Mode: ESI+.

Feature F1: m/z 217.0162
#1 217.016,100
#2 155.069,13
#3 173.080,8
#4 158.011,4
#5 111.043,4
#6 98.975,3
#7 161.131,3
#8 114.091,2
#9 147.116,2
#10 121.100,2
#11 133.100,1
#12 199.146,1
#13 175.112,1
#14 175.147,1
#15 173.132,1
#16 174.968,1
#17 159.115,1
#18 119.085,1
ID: Low-mass fragments fit 111.043 C6H7O2+. tR 30.3 min.

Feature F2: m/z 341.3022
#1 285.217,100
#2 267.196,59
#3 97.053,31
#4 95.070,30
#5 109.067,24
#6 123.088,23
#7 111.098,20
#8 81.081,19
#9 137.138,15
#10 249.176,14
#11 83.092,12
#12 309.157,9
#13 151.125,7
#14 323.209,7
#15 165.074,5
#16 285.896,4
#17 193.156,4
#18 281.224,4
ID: Ion formula C21H41O3+; adduct and structure open. A better scan would help confirm this. Much of the strong signal is not assigned to this ion. tR 29.8 min.

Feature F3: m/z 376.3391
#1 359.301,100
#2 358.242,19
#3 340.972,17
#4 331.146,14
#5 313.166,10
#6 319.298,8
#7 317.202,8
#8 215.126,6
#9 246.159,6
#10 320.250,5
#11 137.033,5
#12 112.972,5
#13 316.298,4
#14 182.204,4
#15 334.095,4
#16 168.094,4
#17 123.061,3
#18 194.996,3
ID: Tentative composition C21H46NO4+. A better scan would help confirm this. tR 29.8 min.

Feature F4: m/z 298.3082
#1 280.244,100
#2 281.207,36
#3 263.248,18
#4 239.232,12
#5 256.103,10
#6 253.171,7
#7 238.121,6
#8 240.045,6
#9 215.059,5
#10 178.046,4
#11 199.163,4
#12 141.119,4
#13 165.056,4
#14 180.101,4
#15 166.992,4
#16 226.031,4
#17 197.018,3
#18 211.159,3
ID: Tentative composition C19H40NO+. Much of the strong signal is not assigned to this ion. tR 29.9 min.

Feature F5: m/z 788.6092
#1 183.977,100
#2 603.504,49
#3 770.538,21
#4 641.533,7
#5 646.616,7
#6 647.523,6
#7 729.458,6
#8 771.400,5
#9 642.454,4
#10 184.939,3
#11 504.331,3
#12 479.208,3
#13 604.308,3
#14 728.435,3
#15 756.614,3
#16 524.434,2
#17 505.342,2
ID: A weak lead: PC 36:1, C44H86NO8P, [M+H]+. (p = 0.56). tR 30.1 min.

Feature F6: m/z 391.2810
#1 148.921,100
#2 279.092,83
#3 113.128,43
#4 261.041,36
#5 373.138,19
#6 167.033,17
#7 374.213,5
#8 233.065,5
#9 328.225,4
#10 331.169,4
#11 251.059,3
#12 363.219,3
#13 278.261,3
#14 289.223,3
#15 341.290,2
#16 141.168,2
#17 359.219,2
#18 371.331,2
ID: Tentative composition C24H39O4+. Much of the strong signal is not assigned to this ion. tR 29.8 min.

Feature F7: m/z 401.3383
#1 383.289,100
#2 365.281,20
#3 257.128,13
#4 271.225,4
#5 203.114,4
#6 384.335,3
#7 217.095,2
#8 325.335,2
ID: Ion formula C27H45O2+; adduct and structure open. A better scan would help confirm this. Much of the strong signal is not assigned to this ion. tR 29.9 min.

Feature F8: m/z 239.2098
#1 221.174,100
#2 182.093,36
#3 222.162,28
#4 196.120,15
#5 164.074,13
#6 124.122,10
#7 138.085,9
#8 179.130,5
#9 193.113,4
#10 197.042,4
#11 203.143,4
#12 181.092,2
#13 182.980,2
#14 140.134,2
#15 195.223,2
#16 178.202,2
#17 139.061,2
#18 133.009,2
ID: Ion formula C14H27N2O+; adduct and structure open. A better scan would help confirm this. Much of the strong signal is not assigned to this ion. tR 30.2 min.

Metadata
Species: Mus musculus
Study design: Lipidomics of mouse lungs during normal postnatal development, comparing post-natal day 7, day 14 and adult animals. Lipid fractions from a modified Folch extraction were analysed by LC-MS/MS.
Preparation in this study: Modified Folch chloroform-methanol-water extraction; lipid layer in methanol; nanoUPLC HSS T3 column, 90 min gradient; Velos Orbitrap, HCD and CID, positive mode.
Sample metadata: method: LC-MS/MS lipidomics, HSS T3 column, Velos Orbitrap, positive mode; material: lung; strain: C57BL/6J
Study: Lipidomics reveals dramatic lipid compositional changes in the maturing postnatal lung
